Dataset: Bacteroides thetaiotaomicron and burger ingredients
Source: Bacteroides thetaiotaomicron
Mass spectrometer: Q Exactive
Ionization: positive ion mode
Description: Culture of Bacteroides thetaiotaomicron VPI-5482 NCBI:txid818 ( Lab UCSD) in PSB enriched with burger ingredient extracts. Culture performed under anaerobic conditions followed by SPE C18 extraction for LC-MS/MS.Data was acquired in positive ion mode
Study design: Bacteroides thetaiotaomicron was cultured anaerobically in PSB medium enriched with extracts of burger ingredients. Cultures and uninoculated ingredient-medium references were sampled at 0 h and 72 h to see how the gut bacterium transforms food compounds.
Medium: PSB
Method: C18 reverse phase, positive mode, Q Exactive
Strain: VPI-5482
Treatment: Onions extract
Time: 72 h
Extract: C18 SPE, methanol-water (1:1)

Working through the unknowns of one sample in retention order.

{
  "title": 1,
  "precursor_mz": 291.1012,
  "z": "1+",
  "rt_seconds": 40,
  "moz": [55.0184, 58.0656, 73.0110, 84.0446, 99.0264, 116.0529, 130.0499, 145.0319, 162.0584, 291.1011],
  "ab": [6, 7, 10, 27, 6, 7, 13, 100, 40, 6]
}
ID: Neutral losses: C5H7NO3 to 162.0584. Fragment formulas: 162.0584 C6H12NO2S+, 145.0319 C6H9O2S+, 130.0499 C5H8NO3+, 116.0529 C5H10NS+, 84.0446 C4H6NO+, 73.0110 C3H5S+. Tentatively CC=CSCC(NC(=O)CCC(N)C(=O)O)C(=O)O or a related isomer (C11H18N2O5S, [M+H]+). Likely class: Carboxylic acids and derivatives. Estimated probability 0.51.
Structure candidates for C11H18N2O5S [M+H]+, most likely first: CC=CSCC(NC(=O)CCC(N)C(=O)O)C(=O)O (0.39); other (0.61)

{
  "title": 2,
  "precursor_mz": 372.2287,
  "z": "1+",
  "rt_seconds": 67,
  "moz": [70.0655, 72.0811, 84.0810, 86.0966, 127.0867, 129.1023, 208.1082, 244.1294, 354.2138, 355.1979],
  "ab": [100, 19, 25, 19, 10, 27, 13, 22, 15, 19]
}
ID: Ranked ion formulas (unconfirmed): C21H30N3O3+ (score 0.54, explains 83%). Top candidate: [M+H]+ of C21H29N3O3. If C21H30N3O3+: main product ions: 129.1023 C6H13N2O+, 84.0810 C5H10N+, 70.0655 C4H8N+.

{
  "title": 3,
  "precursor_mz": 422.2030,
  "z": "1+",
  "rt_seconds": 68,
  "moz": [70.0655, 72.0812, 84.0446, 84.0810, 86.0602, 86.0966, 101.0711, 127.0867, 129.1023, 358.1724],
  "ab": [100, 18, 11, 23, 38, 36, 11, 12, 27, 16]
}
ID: Low-mass fragments fit 129.1023 C6H13N2O+, 127.0867 C6H11N2O+, 101.0711 C4H9N2O+, 86.0966 C5H12N+, 86.0602 C4H8NO+, 84.0810 C5H10N+, 72.0812 C4H10N+, 70.0655 C4H8N+. Possible markers: 86.0966 (leucine or isoleucine immonium), 84.0810 (lysine or pipecolate immonium), 70.0655 (proline immonium).

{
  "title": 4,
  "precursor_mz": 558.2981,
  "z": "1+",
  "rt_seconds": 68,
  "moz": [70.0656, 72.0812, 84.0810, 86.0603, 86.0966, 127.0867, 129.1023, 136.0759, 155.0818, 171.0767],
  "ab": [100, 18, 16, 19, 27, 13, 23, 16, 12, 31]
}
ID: Low-mass fragments fit 171.0767 C7H11N2O3+, 136.0759 C8H10NO+, 129.1023 C6H13N2O+, 86.0966 C5H12N+, 86.0603 C4H8NO+, 84.0810 C5H10N+, 72.0812 C4H10N+, 70.0656 C4H8N+. Possible markers: 136.0759 (tyrosine immonium), 86.0966 (leucine or isoleucine immonium), 84.0810 (lysine or pipecolate immonium). Ranked ion formulas (unconfirmed): C23H49N3O8PS+ (score 0.35, explains 100%); C21H44N5O12+ (score 0.09, explains 94%).

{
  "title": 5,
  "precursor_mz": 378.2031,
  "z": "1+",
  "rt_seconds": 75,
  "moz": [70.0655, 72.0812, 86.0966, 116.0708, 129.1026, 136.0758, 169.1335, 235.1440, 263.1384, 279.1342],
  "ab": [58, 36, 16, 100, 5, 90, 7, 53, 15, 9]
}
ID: Fragments: 235.1440 C13H19N2O2+, 136.0758 C8H10NO+, 116.0708 C5H10NO2+, 70.0655 C4H8N+. Tentatively Tyr-Val-Pro, CC(C)C(NC(=O)C(N)Cc1ccc(O)cc1)C(=O)N1CCCC1C(=O)O or a related isomer (C19H27N3O5, [M+H]+). Estimated probability 0.52.
Structure candidates for C19H27N3O5 [M+H]+, most likely first: Val-Tyr-Pro, CC(C)C(N)C(=O)NC(Cc1ccc(O)cc1)C(=O)N1CCCC1C(=O)O (0.27); Tyr-Val-Pro, CC(C)C(NC(=O)C(N)Cc1ccc(O)cc1)C(=O)N1CCCC1C(=O)O (0.20); other (0.53)

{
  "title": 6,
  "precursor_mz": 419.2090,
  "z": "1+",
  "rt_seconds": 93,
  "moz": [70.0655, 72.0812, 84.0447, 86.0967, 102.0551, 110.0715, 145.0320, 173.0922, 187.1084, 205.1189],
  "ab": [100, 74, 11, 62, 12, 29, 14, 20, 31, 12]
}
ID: Low-mass fragments fit 173.0922 C7H13N2O3+, 110.0715 C5H8N3+, 102.0551 C4H8NO2+, 86.0967 C5H12N+, 84.0447 C4H6NO+, 72.0812 C4H10N+, 70.0655 C4H8N+. Possible markers: 110.0715 (histidine immonium), 86.0967 (leucine or isoleucine immonium), 70.0655 (proline immonium).

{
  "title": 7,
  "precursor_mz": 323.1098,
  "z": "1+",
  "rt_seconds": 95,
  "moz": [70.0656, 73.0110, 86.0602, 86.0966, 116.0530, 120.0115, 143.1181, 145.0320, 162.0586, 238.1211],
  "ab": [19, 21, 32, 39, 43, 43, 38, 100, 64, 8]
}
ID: Ion C12H23N2O4S2+, likely [2M+H]+ of C6H11NO2S; structure open. Another ion of the same compound would help confirm this. Estimated probability 0.75.

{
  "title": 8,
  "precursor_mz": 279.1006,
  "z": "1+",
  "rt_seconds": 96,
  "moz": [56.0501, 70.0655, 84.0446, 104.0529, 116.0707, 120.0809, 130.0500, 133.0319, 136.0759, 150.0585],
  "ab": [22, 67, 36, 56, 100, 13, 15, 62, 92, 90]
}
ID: Neutral losses: C5H7NO3 to 150.0585. Peaks explained: 136.0759 C8H10NO+, 116.0707 C5H10NO2+. [M+H]+ of C10H18N2O5S; best candidate, uncertain: gamma-Glutamylmethionine, CSCCC(NC(=O)CCC(N)C(=O)O)C(=O)O. Estimated probability 0.59.
Structure candidates for C10H18N2O5S [M+H]+, most likely first: gamma-Glutamylmethionine, CSCCC(NC(=O)CCC(N)C(=O)O)C(=O)O (0.59); other (0.41)

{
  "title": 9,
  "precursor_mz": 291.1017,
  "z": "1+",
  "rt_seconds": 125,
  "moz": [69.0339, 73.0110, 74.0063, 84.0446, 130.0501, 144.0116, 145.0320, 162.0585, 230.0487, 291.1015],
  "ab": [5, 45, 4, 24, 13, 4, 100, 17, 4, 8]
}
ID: Neutral losses: C5H7NO3 to 162.0585. Fragment formulas: 145.0320 C6H9O2S+, 73.0110 C3H5S+. [M+H]+ of C11H18N2O5S; best candidate, uncertain: CC=CSCC(NC(=O)CCC(N)C(=O)O)C(=O)O. Likely class: Carboxylic acids and derivatives. Estimated probability 0.52.
Structure candidates for C11H18N2O5S [M+H]+, most likely first: CC=CSCC(NC(=O)CCC(N)C(=O)O)C(=O)O (0.52); other (0.48)

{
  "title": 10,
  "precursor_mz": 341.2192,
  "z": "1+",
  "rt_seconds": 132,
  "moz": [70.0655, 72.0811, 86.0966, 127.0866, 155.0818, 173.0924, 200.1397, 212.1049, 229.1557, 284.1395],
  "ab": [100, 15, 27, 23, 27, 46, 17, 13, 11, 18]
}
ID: Low-mass fragments fit 173.0924 C7H13N2O3+, 155.0818 C7H11N2O2+, 127.0866 C6H11N2O+, 86.0966 C5H12N+, 72.0811 C4H10N+, 70.0655 C4H8N+. Possible markers: 86.0966 (leucine or isoleucine immonium), 70.0655 (proline immonium). Ranked ion formulas (unconfirmed): C16H29N4O4+ (score 0.14, explains 91%).

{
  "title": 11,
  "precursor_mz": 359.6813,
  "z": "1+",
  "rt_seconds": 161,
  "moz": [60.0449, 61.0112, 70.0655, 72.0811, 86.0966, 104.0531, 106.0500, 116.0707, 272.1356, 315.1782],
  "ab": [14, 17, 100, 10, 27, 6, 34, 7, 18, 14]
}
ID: Low-mass fragments fit 116.0707 C5H10NO2+, 106.0500 C3H8NO3+, 86.0966 C5H12N+, 72.0811 C4H10N+, 70.0655 C4H8N+, 60.0449 C2H6NO+. Possible markers: 86.0966 (leucine or isoleucine immonium), 70.0655 (proline immonium).

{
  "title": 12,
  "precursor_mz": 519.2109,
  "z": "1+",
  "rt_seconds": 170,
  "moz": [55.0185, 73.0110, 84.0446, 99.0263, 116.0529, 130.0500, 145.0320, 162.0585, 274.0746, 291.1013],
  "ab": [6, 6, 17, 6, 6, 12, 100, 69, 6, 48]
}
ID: Low-mass fragments fit 130.0500 C5H8NO3+, 84.0446 C4H6NO+. Possible markers: 84.0446 (glutamate or glutamine fragment).

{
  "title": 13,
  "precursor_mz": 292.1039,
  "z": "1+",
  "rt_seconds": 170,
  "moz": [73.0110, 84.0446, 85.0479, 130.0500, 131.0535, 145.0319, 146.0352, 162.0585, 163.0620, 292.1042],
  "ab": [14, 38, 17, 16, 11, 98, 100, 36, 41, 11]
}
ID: Neutral losses: C5H7NO3 to 163.0620, C6H10O5 to 130.0500. Low-mass fragments fit 130.0500 C5H8NO3+, 84.0446 C4H6NO+. Possible markers: 84.0446 (glutamate or glutamine fragment).

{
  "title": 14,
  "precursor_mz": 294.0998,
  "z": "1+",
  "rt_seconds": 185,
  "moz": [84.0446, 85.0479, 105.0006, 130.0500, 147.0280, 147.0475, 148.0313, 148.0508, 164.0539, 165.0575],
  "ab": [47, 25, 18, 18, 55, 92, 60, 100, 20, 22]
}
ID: Neutral losses: C5H7NO3 to 165.0575. Low-mass fragments fit 130.0500 C5H8NO3+, 84.0446 C4H6NO+. Possible markers: 84.0446 (glutamate or glutamine fragment).

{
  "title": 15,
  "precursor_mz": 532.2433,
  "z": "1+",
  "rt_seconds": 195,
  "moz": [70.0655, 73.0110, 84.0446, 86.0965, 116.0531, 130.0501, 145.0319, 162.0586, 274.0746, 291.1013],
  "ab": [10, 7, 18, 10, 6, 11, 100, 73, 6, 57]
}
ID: Low-mass fragments fit 130.0501 C5H8NO3+, 86.0965 C5H12N+, 84.0446 C4H6NO+, 70.0655 C4H8N+. Possible markers: 84.0446 (glutamate or glutamine fragment). Ranked ion formulas (unconfirmed): C21H42NO12S+ (score 0.09, explains 83%).

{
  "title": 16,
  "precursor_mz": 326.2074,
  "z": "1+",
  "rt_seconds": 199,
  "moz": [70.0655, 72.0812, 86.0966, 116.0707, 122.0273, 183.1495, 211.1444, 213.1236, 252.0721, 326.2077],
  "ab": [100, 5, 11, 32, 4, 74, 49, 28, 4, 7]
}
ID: Fragments: 213.1236 C10H17N2O3+, 211.1444 C11H19N2O2+, 183.1495 C10H19N2O+, 116.0707 C5H10NO2+, 86.0966 C5H12N+, 70.0655 C4H8N+. Tentatively Ile-Pro-Pro, CCC(C)C(N)C(=O)N1CCCC1C(=O)N1CCCC1C(=O)O or a related isomer (C16H27N3O4, [M+H]+). Estimated probability 0.56.
Structure candidates for C16H27N3O4 [M+H]+, most likely first: Ile-Pro-Pro, CCC(C)C(N)C(=O)N1CCCC1C(=O)N1CCCC1C(=O)O (0.56); Leu-Pro-Pro, CC(C)CC(N)C(=O)N1CCCC1C(=O)N1CCCC1C(=O)O (0.13); other (0.31)

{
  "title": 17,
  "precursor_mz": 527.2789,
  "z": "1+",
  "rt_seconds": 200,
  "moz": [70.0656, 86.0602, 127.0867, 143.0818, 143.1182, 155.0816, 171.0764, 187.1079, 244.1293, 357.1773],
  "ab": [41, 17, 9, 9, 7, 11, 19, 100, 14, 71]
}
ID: Low-mass fragments fit 171.0764 C7H11N2O3+, 155.0816 C7H11N2O2+, 143.1182 C7H15N2O+, 143.0818 C6H11N2O2+, 127.0867 C6H11N2O+, 86.0602 C4H8NO+, 70.0656 C4H8N+. Possible markers: 70.0656 (proline immonium).

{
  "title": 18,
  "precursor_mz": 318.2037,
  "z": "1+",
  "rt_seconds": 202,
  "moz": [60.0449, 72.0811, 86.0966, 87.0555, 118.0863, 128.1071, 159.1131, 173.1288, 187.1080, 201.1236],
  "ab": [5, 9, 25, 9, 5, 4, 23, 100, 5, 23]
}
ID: Assigned ions: 201.1236 C9H17N2O3+, 173.1288 C8H17N2O2+, 159.1131 C7H15N2O2+, 86.0966 C5H12N+. Tentatively Ser-Val-Leu, CC(C)CC(NC(=O)C(NC(=O)C(N)CO)C(C)C)C(=O)O or a related isomer (C14H27N3O5, [M+H]+). Estimated probability 0.52.
Structure candidates for C14H27N3O5 [M+H]+, most likely first: Ser-Val-Ile, CCC(C)C(NC(=O)C(NC(=O)C(N)CO)C(C)C)C(=O)O (0.20); Ser-Val-Leu, CC(C)CC(NC(=O)C(NC(=O)C(N)CO)C(C)C)C(=O)O (0.15); Ser-Leu-Val, CC(C)CC(NC(=O)C(N)CO)C(=O)NC(C(=O)O)C(C)C (0.07); other (0.58)

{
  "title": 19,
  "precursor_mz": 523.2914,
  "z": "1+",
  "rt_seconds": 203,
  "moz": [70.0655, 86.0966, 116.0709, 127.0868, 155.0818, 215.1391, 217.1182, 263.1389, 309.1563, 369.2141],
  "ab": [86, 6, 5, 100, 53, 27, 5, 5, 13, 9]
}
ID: Low-mass fragments fit 155.0818 C7H11N2O2+, 127.0868 C6H11N2O+, 116.0709 C5H10NO2+, 86.0966 C5H12N+, 70.0655 C4H8N+. Possible markers: 70.0655 (proline immonium).

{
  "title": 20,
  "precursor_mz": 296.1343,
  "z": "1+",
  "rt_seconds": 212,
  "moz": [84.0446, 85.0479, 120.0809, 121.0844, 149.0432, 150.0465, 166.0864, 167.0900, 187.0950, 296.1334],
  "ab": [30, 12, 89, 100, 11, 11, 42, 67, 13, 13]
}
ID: Low-mass fragments fit 84.0446 C4H6NO+. Possible markers: 84.0446 (glutamate or glutamine fragment).

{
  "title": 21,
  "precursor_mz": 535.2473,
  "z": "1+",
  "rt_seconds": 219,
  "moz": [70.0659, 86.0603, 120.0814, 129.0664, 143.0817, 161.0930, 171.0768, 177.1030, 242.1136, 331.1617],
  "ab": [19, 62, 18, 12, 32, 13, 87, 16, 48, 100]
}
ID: Low-mass fragments fit 171.0768 C7H11N2O3+, 143.0817 C6H11N2O2+, 129.0664 C5H9N2O2+, 120.0814 C8H10N+, 86.0603 C4H8NO+. Possible markers: 120.0814 (phenylalanine immonium).

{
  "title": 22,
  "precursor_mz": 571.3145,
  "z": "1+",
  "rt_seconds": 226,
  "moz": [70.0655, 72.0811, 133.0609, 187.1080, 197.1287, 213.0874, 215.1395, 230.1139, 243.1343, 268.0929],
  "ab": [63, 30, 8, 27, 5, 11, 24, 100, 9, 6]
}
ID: Low-mass fragments fit 72.0811 C4H10N+, 70.0655 C4H8N+. Possible markers: 70.0655 (proline immonium).

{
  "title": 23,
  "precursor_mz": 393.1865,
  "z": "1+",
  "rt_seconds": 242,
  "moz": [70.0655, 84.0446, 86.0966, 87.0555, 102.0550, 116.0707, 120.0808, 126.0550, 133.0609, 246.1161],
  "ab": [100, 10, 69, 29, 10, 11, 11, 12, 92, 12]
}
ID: Low-mass fragments fit 126.0550 C6H8NO2+, 120.0808 C8H10N+, 116.0707 C5H10NO2+, 102.0550 C4H8NO2+, 87.0555 C3H7N2O+, 86.0966 C5H12N+, 84.0446 C4H6NO+, 70.0655 C4H8N+. Possible markers: 86.0966 (leucine or isoleucine immonium), 70.0655 (proline immonium). Ranked ion formulas (unconfirmed): C16H29N2O9+ (score 0.14, explains 82%).

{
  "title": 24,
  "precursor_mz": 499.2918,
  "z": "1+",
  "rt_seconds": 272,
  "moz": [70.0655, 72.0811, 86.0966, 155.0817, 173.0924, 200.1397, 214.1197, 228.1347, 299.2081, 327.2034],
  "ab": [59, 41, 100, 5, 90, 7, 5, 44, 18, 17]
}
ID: Low-mass fragments fit 173.0924 C7H13N2O3+, 155.0817 C7H11N2O2+, 86.0966 C5H12N+, 72.0811 C4H10N+, 70.0655 C4H8N+. Possible markers: 86.0966 (leucine or isoleucine immonium), 70.0655 (proline immonium). Ranked ion formulas (unconfirmed): C27H39N4O5+ (score 0.25, explains 100%).

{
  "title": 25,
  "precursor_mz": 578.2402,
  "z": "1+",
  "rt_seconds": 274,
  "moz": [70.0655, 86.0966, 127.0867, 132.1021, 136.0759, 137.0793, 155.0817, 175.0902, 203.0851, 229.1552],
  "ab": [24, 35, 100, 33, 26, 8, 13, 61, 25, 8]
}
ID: Low-mass fragments fit 155.0817 C7H11N2O2+, 136.0759 C8H10NO+, 132.1021 C6H14NO2+, 127.0867 C6H11N2O+, 86.0966 C5H12N+, 70.0655 C4H8N+. Possible markers: 136.0759 (tyrosine immonium), 86.0966 (leucine or isoleucine immonium), 70.0655 (proline immonium).

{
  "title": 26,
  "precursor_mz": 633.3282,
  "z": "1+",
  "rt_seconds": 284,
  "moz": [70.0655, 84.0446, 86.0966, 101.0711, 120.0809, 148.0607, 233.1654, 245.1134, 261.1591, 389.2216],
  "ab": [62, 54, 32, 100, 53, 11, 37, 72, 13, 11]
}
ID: Low-mass fragments fit 148.0607 C5H10NO4+, 120.0809 C8H10N+, 101.0711 C4H9N2O+, 86.0966 C5H12N+, 84.0446 C4H6NO+, 70.0655 C4H8N+. Possible markers: 120.0809 (phenylalanine immonium), 86.0966 (leucine or isoleucine immonium), 84.0446 (glutamate or glutamine fragment).

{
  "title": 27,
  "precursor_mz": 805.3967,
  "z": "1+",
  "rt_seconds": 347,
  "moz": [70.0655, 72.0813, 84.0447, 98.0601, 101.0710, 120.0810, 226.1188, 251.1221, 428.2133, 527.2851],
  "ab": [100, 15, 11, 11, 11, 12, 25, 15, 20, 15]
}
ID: Low-mass fragments fit 120.0810 C8H10N+, 101.0710 C4H9N2O+, 98.0601 C5H8NO+, 84.0447 C4H6NO+, 72.0813 C4H10N+, 70.0655 C4H8N+. Possible markers: 70.0655 (proline immonium).

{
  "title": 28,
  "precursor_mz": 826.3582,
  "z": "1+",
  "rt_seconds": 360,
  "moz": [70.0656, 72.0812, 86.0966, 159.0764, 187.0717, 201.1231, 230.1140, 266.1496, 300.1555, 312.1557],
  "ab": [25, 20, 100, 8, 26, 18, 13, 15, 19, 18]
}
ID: Low-mass fragments fit 159.0764 C6H11N2O3+, 86.0966 C5H12N+, 72.0812 C4H10N+, 70.0656 C4H8N+. Possible markers: 86.0966 (leucine or isoleucine immonium), 70.0656 (proline immonium).

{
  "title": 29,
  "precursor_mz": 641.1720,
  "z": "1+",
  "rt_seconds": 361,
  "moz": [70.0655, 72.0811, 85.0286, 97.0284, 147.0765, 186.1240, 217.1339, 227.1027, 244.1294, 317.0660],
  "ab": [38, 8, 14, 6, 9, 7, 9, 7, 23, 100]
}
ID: Neutral losses: C12H20O10 to 317.0660. Low-mass fragments fit 147.0765 C5H11N2O3+, 97.0284 C5H5O2+, 85.0286 C4H5O2+, 72.0811 C4H10N+, 70.0655 C4H8N+. Possible markers: 70.0655 (proline immonium).

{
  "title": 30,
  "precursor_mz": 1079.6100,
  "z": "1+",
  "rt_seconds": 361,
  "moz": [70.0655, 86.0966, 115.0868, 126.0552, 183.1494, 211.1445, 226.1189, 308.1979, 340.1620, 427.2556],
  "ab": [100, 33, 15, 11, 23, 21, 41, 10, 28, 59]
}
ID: Fragment formulas: 340.1620 C14H22N5O5+, 226.1189 C10H16N3O3+, 86.0966 C5H12N+, 70.0655 C4H8N+. Best ion formula, uncertain: C49H83N12O15+. Estimated probability 0.64.
